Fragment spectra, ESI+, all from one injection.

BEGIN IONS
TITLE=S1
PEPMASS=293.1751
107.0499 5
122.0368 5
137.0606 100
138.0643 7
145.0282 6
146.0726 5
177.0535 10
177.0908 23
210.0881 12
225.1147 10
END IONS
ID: Likely formula C17H24O4 ([M+H]+, ion C17H25O4+). Elutes at 422 s.
Ranked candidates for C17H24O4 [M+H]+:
- Gingerdione, CCCCCC(=O)CC(=O)CCc1ccc(O)c(OC)c1: 0.08
- 1-(4-hydroxy-3-methoxyphenyl)-7,7-dimethyloctane-3,5-dione, COc1cc(CCC(=O)CC(=O)CC(C)(C)C)ccc1O: 0.04
- not listed: 0.88
Peak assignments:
- 210.0881 = C11H14O4+•
- 177.0908 = C11H13O2+
- 145.0282 = C9H5O2+
- 107.0499 = C7H7O+

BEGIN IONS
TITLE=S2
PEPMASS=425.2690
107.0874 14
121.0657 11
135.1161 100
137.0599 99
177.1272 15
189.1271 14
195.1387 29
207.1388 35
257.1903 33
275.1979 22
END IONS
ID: Likely formula C27H36O4 ([M+H]+, ion C27H37O4+). Elutes at 528 s.
Peak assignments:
- 257.1903 = C18H25O+
- 207.1388 = C13H19O2+
- 195.1387 = C12H19O2+
- 189.1271 = C13H17O+
- 177.1272 = C12H17O+
- 135.1161 = C10H15+
- 121.0657 = C8H9O+

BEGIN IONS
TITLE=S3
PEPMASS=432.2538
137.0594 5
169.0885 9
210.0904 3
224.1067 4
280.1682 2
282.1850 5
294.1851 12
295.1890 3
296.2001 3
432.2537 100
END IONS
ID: Best ion formula, uncertain: C28H34NO3+. Elutes at 449 s.
Peak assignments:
- 432.2537 = C28H34NO3+ (precursor)
- 294.1851 = C20H24NO+
- 282.1850 = C19H24NO+
- 224.1067 = C15H14NO+
- 169.0885 = C12H11N+•

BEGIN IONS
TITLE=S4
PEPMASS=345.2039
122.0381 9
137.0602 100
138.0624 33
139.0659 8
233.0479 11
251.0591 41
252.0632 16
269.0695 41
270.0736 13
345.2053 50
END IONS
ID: Ion formula C19H30NaO4+; adduct and structure open. Another ion of the same compound would help confirm this. Much of the strong signal is not assigned to this ion. Elutes at 394 s.

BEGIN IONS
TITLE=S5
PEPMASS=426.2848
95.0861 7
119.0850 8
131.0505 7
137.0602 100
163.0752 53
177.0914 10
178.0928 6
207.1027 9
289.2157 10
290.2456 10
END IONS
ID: Tentatively CCCCCCCC(CC(CCc1ccc(O)c(OC)c1)OC(C)=O)OC(C)=O or a related isomer (C23H36O6, [M+NH4]+). Elutes at 467 s.
Ranked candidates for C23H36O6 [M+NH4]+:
- CCCCCCCC(CC(CCc1ccc(O)c(OC)c1)OC(C)=O)OC(C)=O: 0.59
- not listed: 0.41
Peak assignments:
- 207.1027 = C12H15O3+
- 177.0914 = C11H13O2+
- 163.0752 = C10H11O2+
- 119.0850 = C9H11+
- 95.0861 = C7H11+

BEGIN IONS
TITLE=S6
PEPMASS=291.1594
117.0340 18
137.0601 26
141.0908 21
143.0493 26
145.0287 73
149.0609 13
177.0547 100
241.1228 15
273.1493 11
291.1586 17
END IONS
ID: [M+H]+ of C17H22O4, probably 1-Dehydro-[6]-gingerdione, CCCCCC(O)=CC(=O)C=Cc1ccc(O)c(OC)c1. Elutes at 429 s.
Ranked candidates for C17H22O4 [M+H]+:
- 1-Dehydro-[6]-gingerdione, CCCCCC(O)=CC(=O)C=Cc1ccc(O)c(OC)c1: 0.74
- not listed: 0.26
Peak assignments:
- 291.1586 = C17H23O4+ (precursor)
- 273.1493 = C17H21O3+ loss of H2O
- 241.1228 = C16H17O2+ loss of CH6O2
- 177.0547 = C10H9O3+ feruloyl acylium
- 149.0609 = C9H9O2+ from *C=Cc1ccc(O)c(OC)c1
- 145.0287 = C9H5O2+
- 143.0493 = C10H7O+
- 141.0908 = C8H13O2+ from *C(=O)C=C(O)CCCCC
- 117.0340 = C8H5O+

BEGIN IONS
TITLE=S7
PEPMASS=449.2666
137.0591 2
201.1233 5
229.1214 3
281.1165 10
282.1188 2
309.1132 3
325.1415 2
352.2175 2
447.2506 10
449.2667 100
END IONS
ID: Best ion formula, uncertain: C27H38NaO4+. Elutes at 493 s.

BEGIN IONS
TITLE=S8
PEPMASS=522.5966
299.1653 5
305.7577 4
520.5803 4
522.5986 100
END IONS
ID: Best ion formula, uncertain: C36H76N+. Elutes at 556 s.

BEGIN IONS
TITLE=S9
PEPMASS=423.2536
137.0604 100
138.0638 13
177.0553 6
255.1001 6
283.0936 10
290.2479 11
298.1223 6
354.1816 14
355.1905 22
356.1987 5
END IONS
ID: Best ion formula, uncertain: C27H35O4+. Elutes at 471 s.
Peak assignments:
- 355.1905 = C22H27O4+ loss of C5H8
- 177.0553 = C10H9O3+

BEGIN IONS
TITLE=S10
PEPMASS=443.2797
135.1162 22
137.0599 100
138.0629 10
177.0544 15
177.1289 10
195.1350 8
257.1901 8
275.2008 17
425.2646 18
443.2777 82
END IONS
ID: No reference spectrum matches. Formula: undetermined. Elutes at 436 s.

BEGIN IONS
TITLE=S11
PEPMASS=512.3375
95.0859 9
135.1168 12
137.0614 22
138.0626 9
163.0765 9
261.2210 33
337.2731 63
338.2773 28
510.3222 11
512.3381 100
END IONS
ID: Best ion formula, uncertain: C31H46NO5+. Elutes at 414 s.

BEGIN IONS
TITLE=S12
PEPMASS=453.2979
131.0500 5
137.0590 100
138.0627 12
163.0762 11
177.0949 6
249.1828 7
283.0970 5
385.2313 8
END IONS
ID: Best ion formula, uncertain: C27H42NaO4+. Another ion of the same compound would help confirm this. Elutes at 506 s.
Peak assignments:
- 249.1828 = C14H26NaO2+
- 163.0762 = C10H11O2+
- 131.0500 = C9H7O+

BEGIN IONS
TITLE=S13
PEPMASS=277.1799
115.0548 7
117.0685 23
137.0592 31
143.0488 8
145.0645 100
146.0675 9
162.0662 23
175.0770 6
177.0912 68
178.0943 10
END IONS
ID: Best ion formula, uncertain: C17H25O3+. This spectrum alone may not be enough to confirm it. Elutes at 510 s.
Ranked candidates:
- 6-Gingerol, CCCCCC(O)CC(=O)CCc1ccc(O)c(OC)c1 as [M+H-H2O]+: 0.23
- shogaol, CCCCCC=CC(=O)CCc1ccc(O)c(OC)c1 as [M+H]+: 0.18
- not listed: 0.59
Peak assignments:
- 177.0912 = C11H13O2+
- 145.0645 = C10H9O+
- 143.0488 = C10H7O+
- 115.0548 = C9H7+

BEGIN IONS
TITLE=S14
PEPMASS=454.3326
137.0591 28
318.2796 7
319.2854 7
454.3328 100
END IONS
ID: Best ion formula, uncertain: C29H44NO3+. Elutes at 515 s.
Ranked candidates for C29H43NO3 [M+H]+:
- CCCCCCC=CCC=CCC=CCC=CCCCC(=O)NCc1ccc(O)c(OC)c1 (in silico): 0.11
- not listed: 0.89
Peak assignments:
- 454.3328 = C29H44NO3+ (precursor)
- 318.2796 = C21H36NO+

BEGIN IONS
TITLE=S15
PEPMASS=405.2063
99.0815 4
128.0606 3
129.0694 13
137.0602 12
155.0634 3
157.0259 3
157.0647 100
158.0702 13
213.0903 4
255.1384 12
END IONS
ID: Best ion formula, uncertain: C26H29O4+. Elutes at 438 s.
Peak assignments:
- 255.1384 = C17H19O2+
- 157.0647 = C11H9O+
- 129.0694 = C10H9+
- 99.0815 = C6H11O+

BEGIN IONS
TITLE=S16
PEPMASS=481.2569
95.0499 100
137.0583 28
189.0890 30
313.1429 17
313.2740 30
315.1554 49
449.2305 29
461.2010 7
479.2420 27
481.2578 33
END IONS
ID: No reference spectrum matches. Formula: undetermined. Neutral losses: CH4O to 449.2305. Fragments with one fitting formula: 95.0499 C6H7O+. Elutes at 428 s.

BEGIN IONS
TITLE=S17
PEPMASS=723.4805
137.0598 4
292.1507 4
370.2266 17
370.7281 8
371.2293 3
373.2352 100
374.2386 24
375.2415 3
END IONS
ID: Likely 10-Gingerol, CCCCCCCCCC(O)CC(=O)CCc1ccc(O)c(OC)c1 or a close isomer (C21H34O4, [2M+Na]+). Likely class: Phenols. Another ion of the same compound would help confirm this. Elutes at 439 s.
Peak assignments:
- 373.2352 = C21H34NaO4+

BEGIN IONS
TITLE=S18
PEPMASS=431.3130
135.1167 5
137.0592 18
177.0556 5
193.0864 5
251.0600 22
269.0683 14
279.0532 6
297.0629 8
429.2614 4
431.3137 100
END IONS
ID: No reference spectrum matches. Formula: undetermined. Fragments with one fitting formula: 135.1167 C10H15+. Elutes at 417 s.

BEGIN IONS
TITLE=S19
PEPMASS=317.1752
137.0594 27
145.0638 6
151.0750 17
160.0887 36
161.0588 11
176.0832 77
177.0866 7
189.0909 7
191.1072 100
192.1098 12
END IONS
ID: Likely formula C19H24O4 ([M+H]+, ion C19H25O4+). Elutes at 419 s.
Peak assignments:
- 191.1072 = C12H15O2+
- 189.0909 = C12H13O2+
- 176.0832 = C11H12O2+•
- 160.0887 = C11H12O+•
- 151.0750 = C9H11O2+

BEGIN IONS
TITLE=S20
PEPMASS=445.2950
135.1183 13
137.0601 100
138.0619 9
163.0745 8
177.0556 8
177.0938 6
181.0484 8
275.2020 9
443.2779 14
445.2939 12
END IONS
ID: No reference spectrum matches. Formula: undetermined. Elutes at 423 s.

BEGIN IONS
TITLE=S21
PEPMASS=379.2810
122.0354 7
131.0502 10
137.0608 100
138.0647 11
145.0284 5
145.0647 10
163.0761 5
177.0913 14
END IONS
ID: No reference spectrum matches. Formula: undetermined. Fragments with one fitting formula: 145.0647 C10H9O+, 122.0354 C5H4N3O+. Elutes at 481 s.

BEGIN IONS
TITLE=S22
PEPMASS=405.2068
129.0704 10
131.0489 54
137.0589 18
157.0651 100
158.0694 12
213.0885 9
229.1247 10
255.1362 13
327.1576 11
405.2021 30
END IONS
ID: Best ion formula, uncertain: C26H29O4+. Elutes at 463 s.
Peak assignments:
- 405.2021 = C26H29O4+ (precursor)
- 157.0651 = C11H9O+
- 131.0489 = C9H7O+
- 129.0704 = C10H9+

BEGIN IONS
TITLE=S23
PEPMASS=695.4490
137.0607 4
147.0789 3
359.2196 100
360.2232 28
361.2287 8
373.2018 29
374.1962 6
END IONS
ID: Best ion formula, uncertain: C40H64NaO8+. Elutes at 420 s.
Peak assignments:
- 373.2018 = C22H29O5+
- 359.2196 = C20H32NaO4+

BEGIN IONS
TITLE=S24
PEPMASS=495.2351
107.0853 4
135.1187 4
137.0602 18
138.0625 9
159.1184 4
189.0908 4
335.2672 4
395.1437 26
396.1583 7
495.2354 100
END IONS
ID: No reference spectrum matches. Formula: undetermined. Fragments with one fitting formula: 107.0853 C8H11+. Elutes at 407 s.

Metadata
Source given for the study: food metagenome
Acquired on: maXis
Study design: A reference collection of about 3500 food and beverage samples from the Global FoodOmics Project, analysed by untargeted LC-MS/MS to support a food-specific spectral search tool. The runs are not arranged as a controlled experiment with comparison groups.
Run details: extract: ethanol; material: food and beverage; method: C18 RP-UHPLC, Bruker maXis Impact Q-TOF, positive mode LC-MS/MS
Data set: Global Foodomics dataset 3500
Keywords: food
